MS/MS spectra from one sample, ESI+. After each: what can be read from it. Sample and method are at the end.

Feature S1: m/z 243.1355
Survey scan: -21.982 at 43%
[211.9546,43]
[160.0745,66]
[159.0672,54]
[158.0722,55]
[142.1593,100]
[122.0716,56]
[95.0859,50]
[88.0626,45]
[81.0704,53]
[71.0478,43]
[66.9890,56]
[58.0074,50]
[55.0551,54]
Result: Ion formula C12H15N6+; adduct and structure open. Another ion of the same compound would help confirm this. Confidence 0.92. Eluted at 15.8 min. Energy setting: 55.

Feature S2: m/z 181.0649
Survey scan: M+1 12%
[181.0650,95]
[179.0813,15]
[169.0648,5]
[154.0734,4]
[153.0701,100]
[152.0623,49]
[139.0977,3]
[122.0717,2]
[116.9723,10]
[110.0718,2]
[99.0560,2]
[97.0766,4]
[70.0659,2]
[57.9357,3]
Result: Best ion formula, uncertain: C13H9O+. This spectrum alone may not be enough to confirm it. Confidence 0.84. Eluted at 15.8 min. Energy setting: 55.
Structure candidates for C13H8O [M+H]+, most likely first: Fluorenone, O=C1c2ccccc2-c2ccccc21, p=35% | Phenalen-1-one, O=C1C=Cc2cccc3cccc1c23, p=6% | none of these, p=59%

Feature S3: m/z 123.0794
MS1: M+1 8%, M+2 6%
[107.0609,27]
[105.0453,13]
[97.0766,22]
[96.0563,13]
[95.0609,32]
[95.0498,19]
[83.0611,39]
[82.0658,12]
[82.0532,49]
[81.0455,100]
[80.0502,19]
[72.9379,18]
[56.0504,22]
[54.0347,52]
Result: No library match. Formula: undetermined. Fragments with one fitting formula: 107.0609 C6H7N2+, 95.0609 C5H7N2+, 83.0611 C4H7N2+, 81.0455 C4H5N2+, 80.0502 C5H6N+. Eluted at 15.8 min. Energy setting: 55.

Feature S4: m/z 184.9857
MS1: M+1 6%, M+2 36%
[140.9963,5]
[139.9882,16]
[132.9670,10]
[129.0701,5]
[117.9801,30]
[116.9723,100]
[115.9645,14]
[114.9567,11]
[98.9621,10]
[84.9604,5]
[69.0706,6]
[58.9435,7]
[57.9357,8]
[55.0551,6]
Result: Likely inorganic or metal-containing ion. Confidence 0.80. Eluted at 15.9 min. Energy setting: 55.

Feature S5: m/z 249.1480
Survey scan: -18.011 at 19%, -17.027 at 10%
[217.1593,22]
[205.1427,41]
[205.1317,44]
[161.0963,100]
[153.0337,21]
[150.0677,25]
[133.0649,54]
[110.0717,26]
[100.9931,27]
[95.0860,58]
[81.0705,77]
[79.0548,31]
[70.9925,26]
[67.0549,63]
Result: Best ion formula, uncertain: C15H21O3+. A better scan would help confirm this. Confidence 0.80. Eluted at 15.9 min. Energy setting: 55.

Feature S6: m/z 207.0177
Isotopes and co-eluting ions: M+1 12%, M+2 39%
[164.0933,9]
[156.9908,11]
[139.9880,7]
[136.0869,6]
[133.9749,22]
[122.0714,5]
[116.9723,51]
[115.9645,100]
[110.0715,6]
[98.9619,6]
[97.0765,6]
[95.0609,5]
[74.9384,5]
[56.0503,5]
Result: Likely nickel adduct ion: NiC7H9N4+. Confidence 0.56. Eluted at 15.9 min. Energy setting: 55.

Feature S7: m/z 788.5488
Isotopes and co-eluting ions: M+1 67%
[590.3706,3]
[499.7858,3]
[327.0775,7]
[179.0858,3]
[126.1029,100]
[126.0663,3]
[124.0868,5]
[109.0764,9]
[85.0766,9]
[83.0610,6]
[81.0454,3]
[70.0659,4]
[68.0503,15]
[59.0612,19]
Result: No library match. Formula: undetermined. Fragments with one fitting formula: 126.1029 C6H12N3+, 109.0764 C6H9N2+, 85.0766 C4H9N2+, 83.0610 C4H7N2+. Eluted at 15.9 min. Energy setting: 55.

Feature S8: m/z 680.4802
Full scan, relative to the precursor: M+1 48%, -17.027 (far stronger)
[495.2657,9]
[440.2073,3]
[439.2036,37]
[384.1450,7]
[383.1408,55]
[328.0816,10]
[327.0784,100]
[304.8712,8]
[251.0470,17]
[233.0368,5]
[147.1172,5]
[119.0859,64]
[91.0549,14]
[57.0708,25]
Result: Assigned ions: 327.0784 C18H16O4P+, 251.0470 C12H12O4P+, 147.1172 C11H15+, 119.0859 C9H11+, 91.0549 C7H7+, 57.0708 C4H9+. Ion C42H67NO4P+, likely [M+NH4]+ of C42H63O4P; structure open. Confidence 0.82. Eluted at 15.9 min. Energy setting: 55.
Structure candidates for C42H63O4P [M+NH4]+, most likely first: Tris(2,4-di-tert-butylphenyl)phosphate, CC(C)(C)c1ccc(OP(=O)(Oc2ccc(C(C)(C)C)cc2C(C)(C)C)Oc2ccc(C(C)(C)C)cc2C(C)(C)C)c(C(C)(C)C)c1, p=24% | tris[2-(2,4,4-trimethylpentan-2-yl)phenyl] phosphate, CC(C)(C)CC(C)(C)c1ccccc1OP(=O)(Oc1ccccc1C(C)(C)CC(C)(C)C)Oc1ccccc1C(C)(C)CC(C)(C)C, p=4% | tris[4-(2,4,4-trimethylpentan-2-yl)phenyl] phosphate, CC(C)(C)CC(C)(C)c1ccc(OP(=O)(Oc2ccc(C(C)(C)CC(C)(C)C)cc2)Oc2ccc(C(C)(C)CC(C)(C)C)cc2)cc1, p=3% | none of these, p=69%

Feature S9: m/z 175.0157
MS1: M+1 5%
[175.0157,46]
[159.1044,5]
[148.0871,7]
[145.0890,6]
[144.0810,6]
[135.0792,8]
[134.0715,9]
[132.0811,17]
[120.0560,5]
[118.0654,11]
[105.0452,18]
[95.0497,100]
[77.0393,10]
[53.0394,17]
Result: Main product ions: 95.0497 C6H7O+, 77.0393 C6H5+, 53.0394 C4H5+. [M+H]+ of C6H7O4P; a weak lead is Phenylphosphoric acid, O=P(O)(O)Oc1ccccc1 or something close to it. Confidence 0.58. Eluted at 15.9 min. Energy setting: 55.
Structure candidates for C6H7O4P [M+H]+, most likely first: Phenylphosphoric acid, O=P(O)(O)Oc1ccccc1, p=26% | none of these, p=74%

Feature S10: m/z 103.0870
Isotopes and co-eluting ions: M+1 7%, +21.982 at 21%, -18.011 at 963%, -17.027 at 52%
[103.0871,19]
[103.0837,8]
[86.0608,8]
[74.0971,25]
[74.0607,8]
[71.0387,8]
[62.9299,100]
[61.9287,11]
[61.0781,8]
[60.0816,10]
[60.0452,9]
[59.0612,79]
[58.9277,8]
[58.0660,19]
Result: Best ion formula, uncertain: C4H11N2O+. Eluted at 15.9 min. Energy setting: 55.

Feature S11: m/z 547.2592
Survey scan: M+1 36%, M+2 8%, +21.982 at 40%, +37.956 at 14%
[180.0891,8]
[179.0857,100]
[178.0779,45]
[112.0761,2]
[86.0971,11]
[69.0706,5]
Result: Best ion formula, uncertain: C35H35N2O4+. Confidence 0.87. Eluted at 16.0 min. Energy setting: 55.

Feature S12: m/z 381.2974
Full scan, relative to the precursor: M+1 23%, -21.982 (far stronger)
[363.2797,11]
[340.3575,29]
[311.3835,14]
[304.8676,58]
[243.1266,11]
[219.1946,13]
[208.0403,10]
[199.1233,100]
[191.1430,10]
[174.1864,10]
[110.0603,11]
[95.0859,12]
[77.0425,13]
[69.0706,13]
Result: Ion formula C21H42NaO4+; adduct and structure open. Another ion of the same compound would help confirm this. Much of the strong signal is not assigned to this ion. Eluted at 16.0 min. Energy setting: 55.

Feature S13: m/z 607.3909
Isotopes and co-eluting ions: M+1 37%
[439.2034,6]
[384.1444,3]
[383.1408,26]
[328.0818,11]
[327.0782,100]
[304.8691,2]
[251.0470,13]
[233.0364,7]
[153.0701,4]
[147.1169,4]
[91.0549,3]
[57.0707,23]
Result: Ion C38H56O4P+, likely [M+H]+ of C38H55O4P; structure open. Eluted at 16.0 min. Energy setting: 55.

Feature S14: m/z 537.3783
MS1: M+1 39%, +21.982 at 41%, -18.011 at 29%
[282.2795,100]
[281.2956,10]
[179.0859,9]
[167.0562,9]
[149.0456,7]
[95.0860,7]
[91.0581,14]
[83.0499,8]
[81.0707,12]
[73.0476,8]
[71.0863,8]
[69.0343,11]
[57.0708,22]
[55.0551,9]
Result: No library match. Formula: undetermined. Fragments with one fitting formula: 95.0860 C7H11+, 83.0499 C5H7O+, 81.0707 C6H9+, 71.0863 C5H11+. Eluted at 16.0 min. Energy setting: 55.

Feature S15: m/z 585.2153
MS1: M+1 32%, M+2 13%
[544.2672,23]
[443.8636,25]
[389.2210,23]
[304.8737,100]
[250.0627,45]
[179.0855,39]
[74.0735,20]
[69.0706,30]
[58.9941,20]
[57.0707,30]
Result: Best ion formula, uncertain: C35H34KN2O4+. Another ion of the same compound would help confirm this. Eluted at 16.0 min. Energy setting: 55.

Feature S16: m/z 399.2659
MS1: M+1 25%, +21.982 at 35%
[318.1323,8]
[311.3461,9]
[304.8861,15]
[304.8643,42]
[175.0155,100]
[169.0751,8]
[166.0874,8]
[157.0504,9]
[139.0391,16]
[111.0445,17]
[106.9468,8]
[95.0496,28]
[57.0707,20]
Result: Best ion formula, uncertain: C22H40O4P+. Confidence 0.58. Eluted at 16.0 min. Energy setting: 55.

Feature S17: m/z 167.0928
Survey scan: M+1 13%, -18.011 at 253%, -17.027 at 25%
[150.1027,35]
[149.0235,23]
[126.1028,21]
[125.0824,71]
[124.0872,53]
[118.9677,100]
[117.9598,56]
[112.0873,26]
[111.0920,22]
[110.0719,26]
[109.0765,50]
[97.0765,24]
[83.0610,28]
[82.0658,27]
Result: Fragments: 125.0824 C5H9N4+, 124.0872 C6H10N3+, 110.0719 C5H8N3+, 109.0765 C6H9N2+, 83.0610 C4H7N2+, 82.0658 C5H8N+. Best ion formula, uncertain: C7H11N4O+. Confidence 0.57. Eluted at 16.0 min. Energy setting: 55.

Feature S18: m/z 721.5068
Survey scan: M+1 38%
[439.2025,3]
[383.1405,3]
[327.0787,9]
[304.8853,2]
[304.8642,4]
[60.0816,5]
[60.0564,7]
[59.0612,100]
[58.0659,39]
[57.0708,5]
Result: Best ion formula, uncertain: C44H70N2O4P+. Another ion of the same compound would help confirm this. Confidence 0.73. Eluted at 16.0 min. Energy setting: 55.

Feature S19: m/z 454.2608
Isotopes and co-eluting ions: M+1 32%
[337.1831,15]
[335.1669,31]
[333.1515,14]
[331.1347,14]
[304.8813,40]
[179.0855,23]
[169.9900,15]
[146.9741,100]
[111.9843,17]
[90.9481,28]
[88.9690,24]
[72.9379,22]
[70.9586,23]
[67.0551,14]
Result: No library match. Formula: undetermined. Eluted at 16.0 min. Energy setting: 55.

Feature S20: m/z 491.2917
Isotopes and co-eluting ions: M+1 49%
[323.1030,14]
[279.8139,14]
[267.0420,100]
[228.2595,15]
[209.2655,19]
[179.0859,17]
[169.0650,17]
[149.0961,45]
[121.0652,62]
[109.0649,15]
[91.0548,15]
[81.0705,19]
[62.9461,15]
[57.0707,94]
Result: Ion C28H44O5P+, likely [M+H]+ of C28H43O5P; structure open. Confidence 0.89. Eluted at 16.0 min. Energy setting: 55.

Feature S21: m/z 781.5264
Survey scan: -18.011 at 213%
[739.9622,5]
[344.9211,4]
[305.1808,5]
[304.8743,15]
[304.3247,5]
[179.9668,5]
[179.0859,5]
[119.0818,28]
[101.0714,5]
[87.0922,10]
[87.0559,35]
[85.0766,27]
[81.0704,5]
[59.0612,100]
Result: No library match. Formula: undetermined. Fragments with one fitting formula: 119.0818 C4H11N2O2+, 87.0922 C4H11N2+, 87.0559 C3H7N2O+, 85.0766 C4H9N2+, 81.0704 C6H9+. Eluted at 16.0 min. Energy setting: 55.

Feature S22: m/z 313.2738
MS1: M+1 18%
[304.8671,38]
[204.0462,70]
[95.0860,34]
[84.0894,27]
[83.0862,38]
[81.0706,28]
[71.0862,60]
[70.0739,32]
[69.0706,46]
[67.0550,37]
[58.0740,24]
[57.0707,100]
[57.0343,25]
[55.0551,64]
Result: Fragment formulas: 71.0862 C5H11+, 57.0707 C4H9+, 55.0551 C4H7+. Ion C19H37O3+, likely [M+H]+ of C19H36O3; structure open. Confidence 0.78. Eluted at 16.0 min. Energy setting: 55.
Structure candidates for C19H36O3 [M+H]+, most likely first: Methyl 10-oxooctadecanoate, CCCCCCCCC(=O)CCCCCCCCC(=O)OC, p=12% | none of these, p=88%

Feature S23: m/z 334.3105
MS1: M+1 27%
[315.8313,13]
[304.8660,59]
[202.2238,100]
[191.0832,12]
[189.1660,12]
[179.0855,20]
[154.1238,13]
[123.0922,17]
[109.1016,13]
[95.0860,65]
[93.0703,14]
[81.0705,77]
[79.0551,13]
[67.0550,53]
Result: Assigned ions: 95.0860 C7H11+, 93.0703 C7H9+, 81.0705 C6H9+, 67.0550 C5H7+. Ion formula C22H40NO+; adduct and structure open. Confidence 0.96. Eluted at 16.0 min. Energy setting: 55.

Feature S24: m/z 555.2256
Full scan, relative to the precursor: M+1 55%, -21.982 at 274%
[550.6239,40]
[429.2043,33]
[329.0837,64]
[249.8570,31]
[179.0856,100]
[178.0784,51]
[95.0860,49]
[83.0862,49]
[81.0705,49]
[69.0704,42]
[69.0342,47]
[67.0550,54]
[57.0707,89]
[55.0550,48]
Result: Ion C34H32N2NaO4+, likely [M+Na]+ of C34H32N2O4; structure open. Another ion of the same compound would help confirm this. Confidence 0.87. Eluted at 16.0 min. Energy setting: 55.

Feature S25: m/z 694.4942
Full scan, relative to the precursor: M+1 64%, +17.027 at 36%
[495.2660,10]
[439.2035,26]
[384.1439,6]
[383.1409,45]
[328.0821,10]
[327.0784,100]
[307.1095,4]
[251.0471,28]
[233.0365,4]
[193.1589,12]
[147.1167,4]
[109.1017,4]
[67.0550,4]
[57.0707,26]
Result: Best ion formula, uncertain: C43H69NO4P+. Eluted at 16.0 min. Energy setting: 55.

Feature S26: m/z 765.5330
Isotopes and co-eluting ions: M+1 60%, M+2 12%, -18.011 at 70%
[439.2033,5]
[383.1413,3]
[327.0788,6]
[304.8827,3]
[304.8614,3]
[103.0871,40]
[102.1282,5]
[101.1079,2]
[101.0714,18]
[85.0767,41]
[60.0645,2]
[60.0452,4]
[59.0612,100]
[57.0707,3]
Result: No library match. Formula: undetermined. Fragments with one fitting formula: 103.0871 C4H11N2O+, 101.0714 C4H9N2O+, 85.0767 C4H9N2+. Eluted at 16.0 min. Energy setting: 55.

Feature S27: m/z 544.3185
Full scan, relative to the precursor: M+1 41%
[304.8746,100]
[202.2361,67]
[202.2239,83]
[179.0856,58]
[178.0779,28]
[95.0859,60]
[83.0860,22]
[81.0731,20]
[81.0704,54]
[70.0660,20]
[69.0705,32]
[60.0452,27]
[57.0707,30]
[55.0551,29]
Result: Best ion formula, uncertain: C33H47KNO3+. Another ion of the same compound would help confirm this. Confidence 0.68. Eluted at 16.0 min. Energy setting: 55.

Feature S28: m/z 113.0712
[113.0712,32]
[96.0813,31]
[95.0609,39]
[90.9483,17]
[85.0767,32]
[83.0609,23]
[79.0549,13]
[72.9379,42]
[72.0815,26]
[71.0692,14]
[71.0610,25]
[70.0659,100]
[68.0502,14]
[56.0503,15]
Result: Assigned ions: 95.0609 C5H7N2+, 85.0767 C4H9N2+, 83.0609 C4H7N2+, 71.0610 C3H7N2+, 70.0659 C4H8N+, 56.0503 C3H6N+. Best ion formula, uncertain: C5H9N2O+. Confidence 0.80. The spectrum may be mixed. Eluted at 16.1 min. Energy setting: 55.

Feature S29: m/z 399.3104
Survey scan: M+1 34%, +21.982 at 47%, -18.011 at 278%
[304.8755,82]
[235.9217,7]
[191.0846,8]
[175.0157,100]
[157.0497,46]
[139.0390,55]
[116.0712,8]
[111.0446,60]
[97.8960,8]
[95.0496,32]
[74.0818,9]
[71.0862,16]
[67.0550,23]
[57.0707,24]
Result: Ion C23H43O5+, likely [M+H]+ of C23H42O5; structure open. Likely class: Fatty Acyls. Confidence 0.85. Eluted at 16.1 min. Energy setting: 55.

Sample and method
Species: Bacteroides thetaiotaomicron
Acquired on: Thermo Q-Exactive HF
Method: Fmoc-derivatization-LC-HRMS
Strain: ATCC 29148
Material: microbial cells
Time: 24 h
Treatment: 13C-labelled inulin tracer
Sample: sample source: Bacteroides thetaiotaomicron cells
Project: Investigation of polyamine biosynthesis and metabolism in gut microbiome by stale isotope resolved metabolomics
